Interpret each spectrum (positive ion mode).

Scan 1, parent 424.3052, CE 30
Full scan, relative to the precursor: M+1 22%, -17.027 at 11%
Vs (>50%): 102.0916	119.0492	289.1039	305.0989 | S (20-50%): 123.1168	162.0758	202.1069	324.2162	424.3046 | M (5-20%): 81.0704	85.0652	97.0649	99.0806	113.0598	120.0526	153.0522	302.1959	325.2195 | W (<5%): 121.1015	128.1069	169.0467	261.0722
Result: Tentative composition C24H42NO5+. Observed at 82 s.
Peak formulas, by exact mass: 81.0704 C6H9+; 85.0652 C5H9O+; 97.0649 C6H9O+; 99.0806 C6H11O+; 102.0916 C5H12NO+; 113.0598 C6H9O2+; 119.0492 C8H7O+; 121.1015 C9H13+; 128.1069 C7H14NO+; 162.0758 C6H12NO4+; 202.1069 C9H16NO4+; 302.1959 C15H28NO5+; 424.3046 C24H42NO5+ precursor

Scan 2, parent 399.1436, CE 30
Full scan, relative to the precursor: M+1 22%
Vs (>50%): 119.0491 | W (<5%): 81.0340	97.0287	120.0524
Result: Tentative composition C22H23O7+. Observed at 81 s.
Peak formulas, by exact mass: 119.0491 C8H7O+
Ranked candidates for C22H22O7 [M+H]+: 0.10 COC1COC2C(OC(=O)c3ccc(OC(=O)c4ccc(C)cc4)cc3)COC12; 0.90 none of these

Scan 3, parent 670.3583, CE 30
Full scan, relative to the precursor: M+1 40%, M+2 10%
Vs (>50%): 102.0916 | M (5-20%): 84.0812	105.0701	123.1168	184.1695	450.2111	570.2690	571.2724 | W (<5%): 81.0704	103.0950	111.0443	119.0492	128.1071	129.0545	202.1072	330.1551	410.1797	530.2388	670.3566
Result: Small ions: 105.0701 C8H9+, 102.0916 C5H12NO+, 84.0812 C5H10N+. No confident formula. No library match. Observed at 85 s.

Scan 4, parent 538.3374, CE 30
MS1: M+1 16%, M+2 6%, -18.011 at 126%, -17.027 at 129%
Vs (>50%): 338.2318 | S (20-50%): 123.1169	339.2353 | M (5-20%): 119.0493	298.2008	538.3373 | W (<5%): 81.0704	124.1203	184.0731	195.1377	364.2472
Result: Ranked ion formulas (unconfirmed): C29H48NO8+ (82% of fragment height). Under C29H48NO8+: fragment formulas: 298.2008 C16H28NO4+, 119.0493 C8H7O+. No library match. Observed at 86 s.

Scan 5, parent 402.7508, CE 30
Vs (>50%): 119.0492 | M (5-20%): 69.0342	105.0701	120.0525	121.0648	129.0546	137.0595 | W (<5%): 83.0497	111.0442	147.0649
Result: Small ions: 129.0546 C6H9O3+, 121.0648 C8H9O+, 105.0701 C8H9+, 69.0342 C4H5O+. No confident formula. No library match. The spectrum may be mixed. Observed at 86 s.

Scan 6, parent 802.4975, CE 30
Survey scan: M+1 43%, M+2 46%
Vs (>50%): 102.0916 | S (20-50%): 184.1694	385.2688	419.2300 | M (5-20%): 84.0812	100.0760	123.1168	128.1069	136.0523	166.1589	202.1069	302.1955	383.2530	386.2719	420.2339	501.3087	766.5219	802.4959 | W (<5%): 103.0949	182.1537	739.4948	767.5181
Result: Small ions: 166.1589 C11H20N+, 128.1069 C7H14NO+, 102.0916 C5H12NO+, 100.0760 C5H10NO+, 84.0812 C5H10N+. No confident formula. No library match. Observed at 84 s.

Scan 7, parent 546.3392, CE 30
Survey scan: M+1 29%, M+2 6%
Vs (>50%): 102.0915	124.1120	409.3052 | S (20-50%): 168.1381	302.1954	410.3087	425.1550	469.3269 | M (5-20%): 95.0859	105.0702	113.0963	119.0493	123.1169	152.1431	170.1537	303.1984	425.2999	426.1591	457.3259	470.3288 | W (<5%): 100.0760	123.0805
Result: Small ions: 152.1431 C10H18N+, 124.1120 C8H14N+, 113.0963 C7H13O+, 105.0702 C8H9+, 102.0915 C5H12NO+, 95.0859 C7H11+. No confident formula. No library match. Observed at 87 s.

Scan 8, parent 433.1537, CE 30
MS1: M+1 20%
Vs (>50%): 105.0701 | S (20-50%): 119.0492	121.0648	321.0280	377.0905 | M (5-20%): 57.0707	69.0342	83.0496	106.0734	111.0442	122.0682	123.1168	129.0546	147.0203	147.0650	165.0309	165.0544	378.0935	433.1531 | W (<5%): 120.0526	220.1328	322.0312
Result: Small ions: 129.0546 C6H9O3+, 121.0648 C8H9O+, 111.0442 C6H7O2+, 105.0701 C8H9+, 83.0496 C5H7O+, 69.0342 C4H5O+. No confident formula. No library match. Observed at 81 s.

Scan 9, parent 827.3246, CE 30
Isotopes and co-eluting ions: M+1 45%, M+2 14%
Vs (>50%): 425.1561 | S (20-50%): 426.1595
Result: Tentative composition C44H52NaO14+. Observed at 82 s.
Peak formulas, by exact mass: 425.1561 C31H21O2+

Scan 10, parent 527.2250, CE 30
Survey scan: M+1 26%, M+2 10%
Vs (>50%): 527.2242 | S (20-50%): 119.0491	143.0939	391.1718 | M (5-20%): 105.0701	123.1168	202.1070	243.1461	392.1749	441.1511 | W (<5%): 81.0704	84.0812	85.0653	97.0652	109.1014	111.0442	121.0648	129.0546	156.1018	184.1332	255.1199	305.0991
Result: Small ions: 129.0546 C6H9O3+, 121.0648 C8H9O+, 111.0442 C6H7O2+, 109.1014 C8H13+, 105.0701 C8H9+, 97.0652 C6H9O+, 85.0653 C5H9O+, 84.0812 C5H10N+, 81.0704 C6H9+. No confident formula. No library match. Observed at 84 s.

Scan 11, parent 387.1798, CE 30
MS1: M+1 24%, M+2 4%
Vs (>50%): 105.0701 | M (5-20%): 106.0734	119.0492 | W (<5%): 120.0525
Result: Likely formula C22H26O6 ([M+H]+, ion C22H27O6+). Observed at 83 s.
Peak formulas, by exact mass: 105.0701 C8H9+; 119.0492 C8H7O+
Ranked candidates for C22H26O6 [M+H]+: 0.41 Cc1ccc(C2OC3COC(c4ccc(C)cc4)OC3C(C(O)CO)O2)cc1; 0.59 none of these

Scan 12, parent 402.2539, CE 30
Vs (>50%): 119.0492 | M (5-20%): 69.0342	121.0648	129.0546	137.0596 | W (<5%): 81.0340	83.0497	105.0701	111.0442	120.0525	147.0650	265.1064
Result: Small ions: 129.0546 C6H9O3+, 121.0648 C8H9O+, 69.0342 C4H5O+. No confident formula. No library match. The spectrum may be mixed. Observed at 85 s.

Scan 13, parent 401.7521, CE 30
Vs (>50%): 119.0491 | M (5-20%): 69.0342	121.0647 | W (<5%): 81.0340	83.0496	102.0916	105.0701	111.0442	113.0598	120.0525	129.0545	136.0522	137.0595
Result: Small ions: 121.0647 C8H9O+, 69.0342 C4H5O+. No confident formula. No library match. The spectrum may be mixed. Observed at 83 s.

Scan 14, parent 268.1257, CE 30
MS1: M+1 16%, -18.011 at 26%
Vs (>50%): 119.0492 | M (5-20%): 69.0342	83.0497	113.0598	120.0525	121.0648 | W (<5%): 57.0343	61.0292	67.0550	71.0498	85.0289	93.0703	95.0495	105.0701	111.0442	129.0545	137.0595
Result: Small ions: 113.0598 C6H9O2+, 83.0497 C5H7O+, 69.0342 C4H5O+. No confident formula. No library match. Observed at 86 s.

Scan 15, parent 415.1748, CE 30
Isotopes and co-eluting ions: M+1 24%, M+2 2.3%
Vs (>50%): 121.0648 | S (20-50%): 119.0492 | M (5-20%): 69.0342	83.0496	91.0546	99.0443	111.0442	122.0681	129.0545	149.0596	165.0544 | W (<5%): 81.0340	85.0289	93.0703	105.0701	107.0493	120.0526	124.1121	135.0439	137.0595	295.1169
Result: Ranked ion formulas (unconfirmed): C23H27O7+ (87% of fragment height). Under C23H27O7+: assigned ions: 165.0544 C9H9O3+, 149.0596 C9H9O2+, 135.0439 C8H7O2+, 129.0545 C6H9O3+, 121.0648 C8H9O+, 119.0492 C8H7O+, 111.0442 C6H7O2+, 99.0443 C5H7O2+, 91.0546 C7H7+, 83.0496 C5H7O+, 81.0340 C5H5O+, 69.0342 C4H5O+. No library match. Observed at 82 s.

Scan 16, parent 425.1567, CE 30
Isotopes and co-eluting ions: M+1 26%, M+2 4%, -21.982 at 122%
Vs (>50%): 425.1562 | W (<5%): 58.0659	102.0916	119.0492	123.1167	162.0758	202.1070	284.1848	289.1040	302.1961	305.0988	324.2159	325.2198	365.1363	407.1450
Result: Tentative composition C22H26NaO7+. Observed at 81 s.

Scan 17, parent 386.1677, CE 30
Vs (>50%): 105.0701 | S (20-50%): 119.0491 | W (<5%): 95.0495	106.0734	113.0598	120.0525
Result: Likely formula C22H24O6 ([M+H]+, ion C22H25O6+). What was isolated is the M+1 isotope of that ion. Observed at 83 s.

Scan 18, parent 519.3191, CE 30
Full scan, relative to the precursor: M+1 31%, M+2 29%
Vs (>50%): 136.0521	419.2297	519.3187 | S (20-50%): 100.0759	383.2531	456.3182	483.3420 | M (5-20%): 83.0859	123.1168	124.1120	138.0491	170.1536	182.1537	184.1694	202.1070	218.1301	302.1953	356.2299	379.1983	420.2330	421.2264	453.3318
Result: Small ions: 124.1120 C8H14N+, 100.0759 C5H10NO+, 83.0859 C6H11+. No confident formula. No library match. Observed at 84 s.

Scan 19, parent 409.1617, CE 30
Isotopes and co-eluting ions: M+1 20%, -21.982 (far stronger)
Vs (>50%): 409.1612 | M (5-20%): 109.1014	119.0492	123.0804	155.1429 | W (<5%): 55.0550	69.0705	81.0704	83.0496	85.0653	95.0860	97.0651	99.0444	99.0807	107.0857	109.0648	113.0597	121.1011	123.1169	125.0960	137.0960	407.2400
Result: Tentative composition C22H26NaO6+. Observed at 86 s.
Peak formulas, by exact mass: 55.0550 C4H7+; 69.0705 C5H9+; 81.0704 C6H9+; 83.0496 C5H7O+; 85.0653 C5H9O+; 95.0860 C7H11+; 97.0651 C6H9O+; 99.0444 C5H7O2+; 99.0807 C6H11O+; 107.0857 C8H11+; 109.0648 C7H9O+; 109.1014 C8H13+; 113.0597 C6H9O2+; 119.0492 C8H7O+; 121.1011 C9H13+; 123.0804 C8H11O+; 125.0960 C8H13O+; 137.0960 C9H13O+; 155.1429 C10H19O+; 409.1612 C22H26NaO6+ precursor

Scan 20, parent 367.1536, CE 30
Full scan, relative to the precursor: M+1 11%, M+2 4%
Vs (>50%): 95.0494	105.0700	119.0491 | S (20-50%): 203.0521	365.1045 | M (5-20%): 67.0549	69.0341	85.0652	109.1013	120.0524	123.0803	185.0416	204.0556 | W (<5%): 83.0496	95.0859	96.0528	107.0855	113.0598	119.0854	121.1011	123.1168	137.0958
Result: Tentative composition C22H23O5+. Observed at 84 s.
Peak formulas, by exact mass: 67.0549 C5H7+; 69.0341 C4H5O+; 85.0652 C5H9O+; 95.0494 C6H7O+; 95.0859 C7H11+; 105.0700 C8H9+; 109.1013 C8H13+; 113.0598 C6H9O2+; 119.0491 C8H7O+; 121.1011 C9H13+; 123.0803 C8H11O+

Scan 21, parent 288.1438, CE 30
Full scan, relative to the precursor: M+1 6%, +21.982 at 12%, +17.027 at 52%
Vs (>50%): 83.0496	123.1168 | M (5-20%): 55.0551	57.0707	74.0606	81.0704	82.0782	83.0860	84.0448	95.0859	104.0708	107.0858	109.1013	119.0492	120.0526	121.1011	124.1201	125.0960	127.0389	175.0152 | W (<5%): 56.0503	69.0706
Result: Tentative composition C13H22NO6+. Observed at 86 s.
Peak formulas, by exact mass: 55.0551 C4H7+; 56.0503 C3H6N+; 57.0707 C4H9+; 69.0706 C5H9+; 74.0606 C3H8NO+; 81.0704 C6H9+; 83.0496 C5H7O+; 83.0860 C6H11+; 84.0448 C4H6NO+; 95.0859 C7H11+; 104.0708 C4H10NO2+; 107.0858 C8H11+; 109.1013 C8H13+; 119.0492 C8H7O+; 121.1011 C9H13+; 125.0960 C8H13O+; 127.0389 C6H7O3+

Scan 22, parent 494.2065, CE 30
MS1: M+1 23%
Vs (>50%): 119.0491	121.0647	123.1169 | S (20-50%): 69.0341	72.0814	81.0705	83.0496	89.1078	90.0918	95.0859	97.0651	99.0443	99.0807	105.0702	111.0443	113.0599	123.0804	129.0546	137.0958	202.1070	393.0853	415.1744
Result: Small ions: 129.0546 C6H9O3+, 123.0804 C8H11O+, 121.0647 C8H9O+, 113.0599 C6H9O2+, 111.0443 C6H7O2+, 105.0702 C8H9+, 99.0807 C6H11O+, 99.0443 C5H7O2+, 97.0651 C6H9O+, 95.0859 C7H11+, 90.0918 C4H12NO+, 89.1078 C4H13N2+, 83.0496 C5H7O+, 81.0705 C6H9+, 72.0814 C4H10N+, 69.0341 C4H5O+. No confident formula. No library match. Observed at 80 s.

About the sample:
Source: Cricetulus griseus
Instrument: Thermo Q Exactive Orbitrap
Extract: acidified chloroform/methanol (1:2)
Material: Golgi membrane from CHO cells
This injection: Golgi membrane sample; chromatography: Reversed phase; ACQUITY BEH C8 column (2.1 × 100 mm, 1.7 µm)
Study: Analysis of short chain phosphatidylcholine (PC) on the Golgi membrane
Repository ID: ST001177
